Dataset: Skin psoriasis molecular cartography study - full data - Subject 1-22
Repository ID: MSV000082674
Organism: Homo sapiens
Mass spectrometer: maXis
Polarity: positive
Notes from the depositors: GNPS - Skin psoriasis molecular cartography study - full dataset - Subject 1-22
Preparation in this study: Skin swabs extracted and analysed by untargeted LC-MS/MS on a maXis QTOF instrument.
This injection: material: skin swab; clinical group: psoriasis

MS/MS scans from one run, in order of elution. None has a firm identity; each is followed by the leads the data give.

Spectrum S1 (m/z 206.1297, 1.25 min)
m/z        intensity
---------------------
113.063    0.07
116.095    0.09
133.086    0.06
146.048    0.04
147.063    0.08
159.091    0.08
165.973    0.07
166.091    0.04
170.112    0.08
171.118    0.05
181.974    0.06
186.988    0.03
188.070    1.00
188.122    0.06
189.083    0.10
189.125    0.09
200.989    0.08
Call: Low-mass fragments fit 159.091 C10H11N2+.

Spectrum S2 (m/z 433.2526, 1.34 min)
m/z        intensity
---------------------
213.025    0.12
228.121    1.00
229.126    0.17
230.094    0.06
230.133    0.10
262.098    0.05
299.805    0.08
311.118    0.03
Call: [2M+Na]+ of C9H19NO4, probably Dexpanthenol, CC(C)(CO)C(O)C(=O)NCCCO. Another ion of the same compound would help confirm this.
Peaks: 228.121: C9H19NNaO4+

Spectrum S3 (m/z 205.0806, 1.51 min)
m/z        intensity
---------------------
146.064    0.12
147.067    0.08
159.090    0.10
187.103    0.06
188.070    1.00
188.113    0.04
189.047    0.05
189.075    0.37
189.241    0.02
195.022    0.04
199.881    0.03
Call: Best ion formula, uncertain: C6H10N6NaO+. Another ion of the same compound would help confirm this. Much of the strong signal is not assigned to this ion.

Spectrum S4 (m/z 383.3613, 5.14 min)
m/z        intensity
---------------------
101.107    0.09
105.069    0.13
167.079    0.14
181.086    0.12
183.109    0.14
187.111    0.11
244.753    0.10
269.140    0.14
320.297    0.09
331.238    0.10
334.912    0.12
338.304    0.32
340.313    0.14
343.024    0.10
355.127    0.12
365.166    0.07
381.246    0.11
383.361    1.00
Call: Mass differences fit C2H7N to 338.304. Low-mass fragments fit 101.107 C5H13N2+.

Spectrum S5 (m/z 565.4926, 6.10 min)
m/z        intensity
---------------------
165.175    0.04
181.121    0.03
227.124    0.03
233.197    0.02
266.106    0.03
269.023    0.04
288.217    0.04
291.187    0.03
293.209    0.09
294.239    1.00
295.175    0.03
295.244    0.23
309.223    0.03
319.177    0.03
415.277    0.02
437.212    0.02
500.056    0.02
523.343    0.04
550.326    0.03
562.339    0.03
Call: Best ion formula, uncertain: C32H66N2NaO4+. Another ion of the same compound would help confirm this.
Peaks: 294.239: C16H33NNaO2+

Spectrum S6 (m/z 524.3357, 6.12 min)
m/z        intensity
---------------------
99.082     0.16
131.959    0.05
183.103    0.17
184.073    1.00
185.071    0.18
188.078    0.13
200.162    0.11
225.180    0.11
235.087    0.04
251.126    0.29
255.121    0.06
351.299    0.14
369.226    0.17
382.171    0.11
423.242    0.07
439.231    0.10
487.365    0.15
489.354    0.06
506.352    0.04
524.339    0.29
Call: Best ion formula, uncertain: C25H51NO8P+. Likely class: Glycerophospholipids.
Peaks: 184.073: C5H15NO4P+; 251.126: C14H19O4+; 255.121: C13H19O5+; 351.299: C19H44O3P+ (C6H7NO5 lost); 524.339: C25H51NO8P+ precursor

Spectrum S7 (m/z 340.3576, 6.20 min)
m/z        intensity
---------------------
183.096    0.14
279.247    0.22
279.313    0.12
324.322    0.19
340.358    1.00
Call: Best ion formula, uncertain: C22H46NO+.

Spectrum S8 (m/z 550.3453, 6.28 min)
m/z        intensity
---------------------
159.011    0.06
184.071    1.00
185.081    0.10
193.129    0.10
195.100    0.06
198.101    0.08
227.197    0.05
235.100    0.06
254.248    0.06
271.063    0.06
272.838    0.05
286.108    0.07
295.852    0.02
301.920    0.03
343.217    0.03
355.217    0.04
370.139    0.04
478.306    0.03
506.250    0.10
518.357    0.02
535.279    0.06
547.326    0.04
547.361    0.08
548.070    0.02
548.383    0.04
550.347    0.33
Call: Best ion formula, uncertain: C27H53NO8P+. A better scan would help confirm this.
Peaks: 184.071: C9H12O4+•; 185.081: C9H13O4+; 195.100: C11H15O3+; 254.248: C16H32NO+; 550.347: C27H53NO8P+ precursor

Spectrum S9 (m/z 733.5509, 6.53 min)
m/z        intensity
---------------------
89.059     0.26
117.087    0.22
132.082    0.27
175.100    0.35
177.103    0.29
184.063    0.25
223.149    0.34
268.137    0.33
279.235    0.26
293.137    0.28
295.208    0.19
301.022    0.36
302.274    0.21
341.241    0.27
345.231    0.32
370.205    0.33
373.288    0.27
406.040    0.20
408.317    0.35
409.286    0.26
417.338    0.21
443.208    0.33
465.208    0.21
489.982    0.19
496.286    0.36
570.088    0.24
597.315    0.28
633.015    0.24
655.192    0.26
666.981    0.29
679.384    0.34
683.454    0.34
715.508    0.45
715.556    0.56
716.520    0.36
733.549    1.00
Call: Best ion formula, uncertain: C36H78NO13+. What was isolated is the M+1 isotope of that ion.

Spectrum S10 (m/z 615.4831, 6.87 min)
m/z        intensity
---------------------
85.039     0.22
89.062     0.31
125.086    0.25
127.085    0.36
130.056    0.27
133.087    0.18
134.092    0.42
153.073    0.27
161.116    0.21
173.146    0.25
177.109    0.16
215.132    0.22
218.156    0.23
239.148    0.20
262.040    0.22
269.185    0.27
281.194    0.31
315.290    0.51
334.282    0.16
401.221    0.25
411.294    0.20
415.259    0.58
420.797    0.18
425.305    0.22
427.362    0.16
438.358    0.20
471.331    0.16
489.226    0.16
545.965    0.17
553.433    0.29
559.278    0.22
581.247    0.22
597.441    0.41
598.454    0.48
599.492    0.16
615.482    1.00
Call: Mass differences fit NH3 to 598.454. Low-mass fragments fit 85.039 C3H5N2O+.

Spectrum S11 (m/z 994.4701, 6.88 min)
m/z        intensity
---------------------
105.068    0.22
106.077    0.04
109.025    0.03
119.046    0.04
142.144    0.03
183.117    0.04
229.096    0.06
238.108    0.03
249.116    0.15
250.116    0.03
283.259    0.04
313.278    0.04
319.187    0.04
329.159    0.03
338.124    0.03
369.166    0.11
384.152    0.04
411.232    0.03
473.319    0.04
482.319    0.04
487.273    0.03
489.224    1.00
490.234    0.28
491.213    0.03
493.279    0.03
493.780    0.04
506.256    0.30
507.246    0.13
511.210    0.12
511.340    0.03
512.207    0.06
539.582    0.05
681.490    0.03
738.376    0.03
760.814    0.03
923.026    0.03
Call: C60H68NO12+; most likely C30H32O6 as [2M+NH4]+. No structure assigned. Another ion of the same compound would help confirm this.
Peaks: 183.117: C14H15+; 249.116: C17H15NO+•; 369.166: C29H21+; 384.152: C14H26NO11+; 511.210: C32H31O6+; 512.207: C31H30NO6+

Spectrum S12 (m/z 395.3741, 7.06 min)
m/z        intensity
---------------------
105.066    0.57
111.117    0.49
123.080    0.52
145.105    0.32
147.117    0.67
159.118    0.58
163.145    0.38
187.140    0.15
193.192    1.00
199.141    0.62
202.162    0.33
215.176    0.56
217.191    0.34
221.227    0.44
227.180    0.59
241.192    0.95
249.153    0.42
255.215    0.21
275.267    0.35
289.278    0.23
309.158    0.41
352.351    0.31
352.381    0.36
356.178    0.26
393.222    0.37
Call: Low-mass fragments fit 159.118 C12H15+, 147.117 C11H15+, 111.117 C8H15+.

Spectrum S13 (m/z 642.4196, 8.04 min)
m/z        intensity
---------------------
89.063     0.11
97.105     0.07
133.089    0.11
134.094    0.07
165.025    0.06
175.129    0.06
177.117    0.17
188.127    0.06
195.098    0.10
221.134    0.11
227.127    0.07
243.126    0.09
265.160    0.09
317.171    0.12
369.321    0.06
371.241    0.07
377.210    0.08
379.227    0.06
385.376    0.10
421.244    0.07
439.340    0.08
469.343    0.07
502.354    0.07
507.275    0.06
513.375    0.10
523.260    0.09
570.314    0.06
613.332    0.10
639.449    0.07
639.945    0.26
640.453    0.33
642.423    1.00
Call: Mass differences fit C5H7NO3 to 513.375, C8H13NO5 to 439.340.

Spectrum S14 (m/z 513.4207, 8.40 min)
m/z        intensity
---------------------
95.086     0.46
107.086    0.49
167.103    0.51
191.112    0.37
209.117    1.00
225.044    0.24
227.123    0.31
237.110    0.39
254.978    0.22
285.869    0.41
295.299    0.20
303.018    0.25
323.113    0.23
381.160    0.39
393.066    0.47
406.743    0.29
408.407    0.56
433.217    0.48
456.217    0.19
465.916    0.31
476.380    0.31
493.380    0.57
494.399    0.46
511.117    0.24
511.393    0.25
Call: Low-mass fragments fit 107.086 C8H11+, 95.086 C7H11+.
